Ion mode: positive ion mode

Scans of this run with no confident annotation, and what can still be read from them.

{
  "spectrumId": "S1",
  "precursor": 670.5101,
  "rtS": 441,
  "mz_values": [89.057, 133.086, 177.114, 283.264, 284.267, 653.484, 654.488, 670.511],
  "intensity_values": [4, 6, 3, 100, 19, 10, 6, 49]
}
Ion formula probably C34H72NO11+. This ion alone may not settle the call.

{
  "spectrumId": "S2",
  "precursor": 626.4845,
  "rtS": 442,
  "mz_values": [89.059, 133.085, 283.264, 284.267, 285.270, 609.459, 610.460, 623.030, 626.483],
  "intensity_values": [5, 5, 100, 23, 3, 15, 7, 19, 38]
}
Ion formula probably C32H68NO10+. This ion alone may not settle the call.

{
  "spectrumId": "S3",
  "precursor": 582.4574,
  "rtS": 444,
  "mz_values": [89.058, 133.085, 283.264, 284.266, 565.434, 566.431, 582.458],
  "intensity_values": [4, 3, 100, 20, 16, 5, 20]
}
Ion formula probably C30H64NO9+. This ion alone may not settle the call.

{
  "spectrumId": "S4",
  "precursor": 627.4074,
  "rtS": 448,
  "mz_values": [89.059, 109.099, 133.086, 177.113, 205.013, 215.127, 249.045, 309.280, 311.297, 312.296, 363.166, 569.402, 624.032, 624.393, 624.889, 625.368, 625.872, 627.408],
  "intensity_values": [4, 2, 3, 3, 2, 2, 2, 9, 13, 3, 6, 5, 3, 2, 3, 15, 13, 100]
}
Ion formula probably C32H60NaO10+. This scan alone may not settle the call.

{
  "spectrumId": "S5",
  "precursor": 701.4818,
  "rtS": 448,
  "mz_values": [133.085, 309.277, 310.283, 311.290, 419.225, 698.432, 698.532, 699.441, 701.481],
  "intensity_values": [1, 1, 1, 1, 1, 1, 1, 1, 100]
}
Likely CCCCCCCCC=CCCCCCCCC(=O)OCCOCCOCCOCCOCCOCCOCCOCCOCCO or a close isomer (C36H70O11, [M+Na]+).

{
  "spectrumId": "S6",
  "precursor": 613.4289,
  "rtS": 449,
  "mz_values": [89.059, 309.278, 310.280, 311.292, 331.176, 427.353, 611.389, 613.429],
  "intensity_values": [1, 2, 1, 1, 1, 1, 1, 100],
  "annotation": ["", "C20H37O2+", "", "C20H39O2+", "", "C29H47O2+", "", "precursor"]
}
Ion C32H62NaO9+, likely [M+Na]+ of C32H62O9; structure open. Confidence 0.79.
Ranked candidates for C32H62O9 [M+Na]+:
- CCCCCCCCC=CCCCCCCCC(=O)OCCOCCOCCOCCOCCOCCOCCO (in silico) 0.15
- CCCCCCCCC=CCCCCCCCCOCCOCC(OCCO)C1OCC(OCCO)C1OCCO 0.12
- something else 0.73

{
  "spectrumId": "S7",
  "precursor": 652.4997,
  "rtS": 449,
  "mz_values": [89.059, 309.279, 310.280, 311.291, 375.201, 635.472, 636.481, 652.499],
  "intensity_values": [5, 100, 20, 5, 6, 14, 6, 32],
  "annotation": ["", "C20H37O2+", "", "", "", "C34H67O10+", "", "precursor"]
}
Tentatively CCCCCCCCC=CCCCCCCCC(=O)OCCOCCOCCOCCOCCOCCOCCOCCO or a related isomer (C34H66O10, [M+NH4]+). Likely class: Fatty Acyls. Confidence 0.59.
Ranked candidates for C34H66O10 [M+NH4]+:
- CCCCCCCCC=CCCCCCCCC(=O)OCCOCCOCCOCCOCCOCCOCCOCCO 0.59
- something else 0.41

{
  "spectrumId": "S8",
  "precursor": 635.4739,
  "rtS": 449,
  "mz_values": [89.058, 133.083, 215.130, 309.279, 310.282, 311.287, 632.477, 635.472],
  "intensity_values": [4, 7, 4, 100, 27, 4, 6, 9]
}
Composition C34H67O10+; not identified further. This scan alone may not settle the call.
